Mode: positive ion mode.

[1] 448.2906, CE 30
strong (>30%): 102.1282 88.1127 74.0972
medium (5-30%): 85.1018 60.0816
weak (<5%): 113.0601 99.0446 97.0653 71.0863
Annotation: Ranked ion formulas (unconfirmed): C22H42NO8+ (score 0.87, explains 92%). Assuming C22H42NO8+: assigned ions: 97.0653 C6H9O+, 85.1018 C6H13+, 71.0863 C5H11+. RT = 536 s

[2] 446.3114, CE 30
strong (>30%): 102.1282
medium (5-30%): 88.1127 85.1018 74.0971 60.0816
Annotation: Ranked ion formulas (unconfirmed): C23H44NO7+ (score 0.89, explains 96%). Assuming C23H44NO7+: assigned ions: 102.1282 C6H16N+, 88.1127 C5H14N+, 85.1018 C6H13+, 74.0971 C4H12N+, 60.0816 C3H10N+. RT = 537 s

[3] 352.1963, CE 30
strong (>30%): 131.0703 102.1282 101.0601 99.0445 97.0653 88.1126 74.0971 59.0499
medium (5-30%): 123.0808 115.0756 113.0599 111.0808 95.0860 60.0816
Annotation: Ion formula probably C15H30NO8+. (p = 0.78). RT = 537 s.
Peak formulas, by exact mass: 59.0499 = C3H7O+; 95.0860 = C7H11+; 97.0653 = C6H9O+; 99.0445 = C5H7O2+; 101.0601 = C5H9O2+; 111.0808 = C7H11O+; 113.0599 = C6H9O2+; 115.0756 = C6H11O2+; 123.0808 = C8H11O+; 131.0703 = C6H11O3+

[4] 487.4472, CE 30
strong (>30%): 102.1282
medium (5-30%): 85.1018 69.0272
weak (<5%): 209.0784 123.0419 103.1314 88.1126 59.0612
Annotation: Low-mass fragments fit 102.1282 C6H16N+, 85.1018 C6H13+. Ranked ion formulas (unconfirmed): C28H59N2O4+ (score 0.42, explains 61%). RT = 539 s

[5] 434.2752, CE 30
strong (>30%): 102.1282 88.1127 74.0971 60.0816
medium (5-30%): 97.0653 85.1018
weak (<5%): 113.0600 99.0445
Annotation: Ranked ion formulas (unconfirmed): C21H40NO8+ (score 0.90, explains 97%). Assuming C21H40NO8+: peaks explained: 99.0445 C5H7O2+, 97.0653 C6H9O+, 85.1018 C6H13+. RT = 541 s

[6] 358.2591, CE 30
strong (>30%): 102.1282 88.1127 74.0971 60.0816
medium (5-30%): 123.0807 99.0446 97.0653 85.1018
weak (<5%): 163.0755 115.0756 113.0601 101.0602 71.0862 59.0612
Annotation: Ion formula probably C19H36NO5+. (p = 0.79). RT = 545 s.
Peak formulas, by exact mass: 60.0816 = C3H10N+; 71.0862 = C5H11+; 74.0971 = C4H12N+; 85.1018 = C6H13+; 88.1127 = C5H14N+; 97.0653 = C6H9O+; 99.0446 = C5H7O2+; 102.1282 = C6H16N+; 123.0807 = C8H11O+

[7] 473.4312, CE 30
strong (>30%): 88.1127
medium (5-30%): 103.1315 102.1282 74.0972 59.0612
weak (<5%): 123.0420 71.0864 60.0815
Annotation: Ranked ion formulas (unconfirmed): C27H57N2O4+ (score 0.87, explains 65%). Assuming C27H57N2O4+: main product ions: 102.1282 C6H16N+, 88.1127 C5H14N+, 74.0972 C4H12N+, 60.0815 C3H10N+, 59.0612 C2H7N2+. RT = 546 s

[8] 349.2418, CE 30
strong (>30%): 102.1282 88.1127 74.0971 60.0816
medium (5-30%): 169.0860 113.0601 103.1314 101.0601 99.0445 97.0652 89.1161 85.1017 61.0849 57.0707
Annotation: Ion formula probably C17H34NO6+. The selected precursor is its M+1 isotope peak. (p = 0.84). RT = 546 s

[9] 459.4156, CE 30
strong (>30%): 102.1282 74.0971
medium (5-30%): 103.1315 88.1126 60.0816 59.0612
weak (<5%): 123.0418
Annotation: Low-mass fragments fit 102.1282 C6H16N+, 88.1126 C5H14N+, 74.0971 C4H12N+, 60.0816 C3H10N+, 59.0612 C2H7N2+. Ranked ion formulas (unconfirmed): C26H55N2O4+ (score 0.46, explains 72%). RT = 548 s

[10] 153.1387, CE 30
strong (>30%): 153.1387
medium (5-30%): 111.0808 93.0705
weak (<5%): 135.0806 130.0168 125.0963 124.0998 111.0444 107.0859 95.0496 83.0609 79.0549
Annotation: Ion formula probably C9H17N2+. RT = 550 s

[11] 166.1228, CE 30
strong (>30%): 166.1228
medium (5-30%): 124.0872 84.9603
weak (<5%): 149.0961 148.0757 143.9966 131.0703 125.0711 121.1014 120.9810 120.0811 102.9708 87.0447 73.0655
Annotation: Ion formula probably C10H16NO+. The call may need more than this one scan. RT = 550 s

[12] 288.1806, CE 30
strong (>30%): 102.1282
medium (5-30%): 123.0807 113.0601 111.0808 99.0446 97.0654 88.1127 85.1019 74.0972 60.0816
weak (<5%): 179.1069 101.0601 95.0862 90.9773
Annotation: Ion formula probably C14H26NO5+. (p = 0.85) The spectrum may be mixed. RT = 553 s.
Peak formulas, by exact mass: 85.1019 = C6H13+; 97.0654 = C6H9O+; 99.0446 = C5H7O2+; 111.0808 = C7H11O+; 113.0601 = C6H9O2+; 123.0807 = C8H11O+

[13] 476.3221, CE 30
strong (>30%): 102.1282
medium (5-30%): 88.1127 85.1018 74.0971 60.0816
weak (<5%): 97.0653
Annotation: Ranked ion formulas (unconfirmed): C24H46NO8+ (score 0.87, explains 95%). Assuming C24H46NO8+: main product ions: 102.1282 C6H16N+, 88.1127 C5H14N+, 85.1018 C6H13+, 74.0971 C4H12N+, 60.0816 C3H10N+. RT = 555 s

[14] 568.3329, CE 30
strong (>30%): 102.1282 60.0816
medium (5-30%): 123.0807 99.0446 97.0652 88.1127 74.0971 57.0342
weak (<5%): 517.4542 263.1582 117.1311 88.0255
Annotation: Ranked ion formulas (unconfirmed): C26H50NO12+ (score 0.75, explains 81%). Assuming C26H50NO12+: fragments: 123.0807 C8H11O+, 99.0446 C5H7O2+, 97.0652 C6H9O+, 57.0342 C3H5O+. RT = 556 s

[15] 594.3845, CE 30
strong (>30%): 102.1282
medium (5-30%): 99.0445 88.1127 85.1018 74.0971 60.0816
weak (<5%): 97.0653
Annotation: Ranked ion formulas (unconfirmed): C29H56NO11+ (score 0.61, explains 84%). Assuming C29H56NO11+: assigned ions: 99.0445 C5H7O2+, 97.0653 C6H9O+, 85.1018 C6H13+. RT = 557 s

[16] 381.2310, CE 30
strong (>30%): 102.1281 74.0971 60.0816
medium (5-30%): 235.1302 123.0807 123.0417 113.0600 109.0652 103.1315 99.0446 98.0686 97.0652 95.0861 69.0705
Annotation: Low-mass fragments fit 123.0807 C8H11O+, 113.0600 C6H9O2+, 109.0652 C7H9O+, 102.1281 C6H16N+, 99.0446 C5H7O2+, 97.0652 C6H9O+, 95.0861 C7H11+, 74.0971 C4H12N+, 69.0705 C5H9+, 60.0816 C3H10N+. RT = 563 s

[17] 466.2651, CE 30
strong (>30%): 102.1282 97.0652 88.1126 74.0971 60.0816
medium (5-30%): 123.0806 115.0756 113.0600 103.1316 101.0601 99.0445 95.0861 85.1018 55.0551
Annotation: Ranked ion formulas (unconfirmed): C21H40NO10+ (score 0.86, explains 97%). Assuming C21H40NO10+: peaks explained: 123.0806 C8H11O+, 115.0756 C6H11O2+, 113.0600 C6H9O2+, 101.0601 C5H9O2+, 99.0445 C5H7O2+, 97.0652 C6H9O+, 95.0861 C7H11+, 85.1018 C6H13+, 55.0551 C4H7+. RT = 566 s

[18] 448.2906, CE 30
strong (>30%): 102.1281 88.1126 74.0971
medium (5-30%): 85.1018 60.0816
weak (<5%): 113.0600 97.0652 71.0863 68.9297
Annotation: Ranked ion formulas (unconfirmed): C22H42NO8+ (score 0.88, explains 94%). Assuming C22H42NO8+: fragment formulas: 102.1281 C6H16N+, 97.0652 C6H9O+, 88.1126 C5H14N+, 85.1018 C6H13+, 74.0971 C4H12N+, 71.0863 C5H11+, 60.0816 C3H10N+. RT = 567 s

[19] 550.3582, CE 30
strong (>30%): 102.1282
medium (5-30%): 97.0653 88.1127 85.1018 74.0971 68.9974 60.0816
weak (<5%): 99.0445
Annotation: Ranked ion formulas (unconfirmed): C27H52NO10+ (score 0.81, explains 93%). Assuming C27H52NO10+: fragments: 99.0445 C5H7O2+, 97.0653 C6H9O+, 85.1018 C6H13+, 68.9974 C3HO2+. RT = 568 s

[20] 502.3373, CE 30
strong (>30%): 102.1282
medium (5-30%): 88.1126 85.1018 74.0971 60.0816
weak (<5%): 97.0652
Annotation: Ranked ion formulas (unconfirmed): C26H48NO8+ (score 0.84, explains 86%). Assuming C26H48NO8+: peaks explained: 102.1282 C6H16N+, 97.0652 C6H9O+, 88.1126 C5H14N+, 85.1018 C6H13+, 74.0971 C4H12N+, 60.0816 C3H10N+. RT = 568 s

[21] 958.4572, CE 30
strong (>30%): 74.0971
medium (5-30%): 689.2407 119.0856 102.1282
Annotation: Low-mass fragments fit 119.0856 C9H11+, 102.1282 C6H16N+, 74.0971 C4H12N+. RT = 568 s

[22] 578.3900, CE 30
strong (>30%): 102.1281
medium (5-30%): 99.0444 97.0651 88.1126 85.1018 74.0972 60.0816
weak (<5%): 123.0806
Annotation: Ranked ion formulas (unconfirmed): C29H56NO10+ (score 0.59, explains 88%). Assuming C29H56NO10+: peaks explained: 99.0444 C5H7O2+, 97.0651 C6H9O+, 85.1018 C6H13+. RT = 571 s

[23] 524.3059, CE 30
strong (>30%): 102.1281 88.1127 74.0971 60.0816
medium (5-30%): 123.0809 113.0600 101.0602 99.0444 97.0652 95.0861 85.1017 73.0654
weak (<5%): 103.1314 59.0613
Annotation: Ranked ion formulas (unconfirmed): C24H46NO11+ (score 0.69, explains 87%); C28H46NO6S+ (score 0.12, explains 87%). Assuming C24H46NO11+: assigned ions: 123.0809 C8H11O+, 113.0600 C6H9O2+, 101.0602 C5H9O2+, 99.0444 C5H7O2+, 97.0652 C6H9O+, 95.0861 C7H11+, 85.1017 C6H13+, 73.0654 C4H9O+. RT = 573 s

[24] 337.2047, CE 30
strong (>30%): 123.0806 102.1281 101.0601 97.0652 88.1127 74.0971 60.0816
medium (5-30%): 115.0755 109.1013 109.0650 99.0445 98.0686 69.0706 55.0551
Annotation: Low-mass fragments fit 123.0806 C8H11O+, 115.0755 C6H11O2+, 109.1013 C8H13+, 109.0650 C7H9O+, 102.1281 C6H16N+, 101.0601 C5H9O2+, 99.0445 C5H7O2+, 97.0652 C6H9O+, 88.1127 C5H14N+, 74.0971 C4H12N+, 69.0706 C5H9+, 60.0816 C3H10N+, 55.0551 C4H7+. RT = 573 s

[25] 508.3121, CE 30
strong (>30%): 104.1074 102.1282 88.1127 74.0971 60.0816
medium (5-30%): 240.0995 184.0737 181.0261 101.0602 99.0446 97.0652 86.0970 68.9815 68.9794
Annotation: Ranked ion formulas (unconfirmed): C24H46NO10+ (score 0.80, explains 83%). Assuming C24H46NO10+: main product ions: 101.0602 C5H9O2+, 99.0446 C5H7O2+, 97.0652 C6H9O+. RT = 573 s

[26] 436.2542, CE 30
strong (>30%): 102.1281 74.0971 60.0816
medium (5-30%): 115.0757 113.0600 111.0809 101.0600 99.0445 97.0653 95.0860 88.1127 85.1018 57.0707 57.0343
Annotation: Ranked ion formulas (unconfirmed): C20H38NO9+ (score 0.88, explains 97%). Assuming C20H38NO9+: fragments: 115.0757 C6H11O2+, 113.0600 C6H9O2+, 111.0809 C7H11O+, 101.0600 C5H9O2+, 99.0445 C5H7O2+, 97.0653 C6H9O+, 95.0860 C7H11+, 85.1018 C6H13+, 57.0707 C4H9+, 57.0343 C3H5O+. RT = 579 s

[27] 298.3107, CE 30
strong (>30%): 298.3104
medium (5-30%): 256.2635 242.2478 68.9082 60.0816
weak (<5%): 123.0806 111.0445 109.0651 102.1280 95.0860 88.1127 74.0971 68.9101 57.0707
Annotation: Likely formula C19H39NO ([M+H]+, ion C19H40NO+). (p = 0.89). RT = 580 s.
Peak formulas, by exact mass: 57.0707 = C4H9+; 60.0816 = C3H10N+; 74.0971 = C4H12N+; 88.1127 = C5H14N+; 95.0860 = C7H11+; 102.1280 = C6H16N+; 242.2478 = C15H32NO+ (C4H8 lost); 256.2635 = C16H34NO+ (C3H6 lost); 298.3104 = C19H40NO+ (precursor)

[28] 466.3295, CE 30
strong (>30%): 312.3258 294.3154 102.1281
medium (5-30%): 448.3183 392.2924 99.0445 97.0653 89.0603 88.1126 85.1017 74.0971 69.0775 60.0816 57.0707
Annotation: Probably LPE O-18:1, C23H48NO6P, as [M+H]+. (p = 0.77) The spectrum may be mixed. RT = 582 s.
Peak formulas, by exact mass: 57.0707 = C4H9+; 60.0816 = C3H10N+; 74.0971 = C4H12N+; 85.1017 = C6H13+; 88.1126 = C5H14N+; 97.0653 = C6H9O+; 99.0445 = C5H7O2+; 102.1281 = C6H16N+; 294.3154 = C20H40N+; 312.3258 = C20H42NO+; 392.2924 = C20H43NO4P+ (C3H6O2 lost); 448.3183 = C23H47NO5P+ (H2O lost)

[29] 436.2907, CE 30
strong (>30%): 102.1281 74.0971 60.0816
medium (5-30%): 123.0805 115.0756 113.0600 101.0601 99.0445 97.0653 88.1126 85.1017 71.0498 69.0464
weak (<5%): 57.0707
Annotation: Ranked ion formulas (unconfirmed): C21H42NO8+ (score 0.87, explains 93%). Assuming C21H42NO8+: main product ions: 123.0805 C8H11O+, 115.0756 C6H11O2+, 113.0600 C6H9O2+, 101.0601 C5H9O2+, 99.0445 C5H7O2+, 97.0653 C6H9O+, 85.1017 C6H13+, 71.0498 C4H7O+, 57.0707 C4H9+. The spectrum may be mixed. RT = 588 s

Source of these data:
Organism or sample type: Homo sapiens
Acquired on: Thermo Q Exactive Orbitrap
Material: pancreatic cancer cells
Extract: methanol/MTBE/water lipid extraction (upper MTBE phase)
Strain: MiaPaCa-2
Sample: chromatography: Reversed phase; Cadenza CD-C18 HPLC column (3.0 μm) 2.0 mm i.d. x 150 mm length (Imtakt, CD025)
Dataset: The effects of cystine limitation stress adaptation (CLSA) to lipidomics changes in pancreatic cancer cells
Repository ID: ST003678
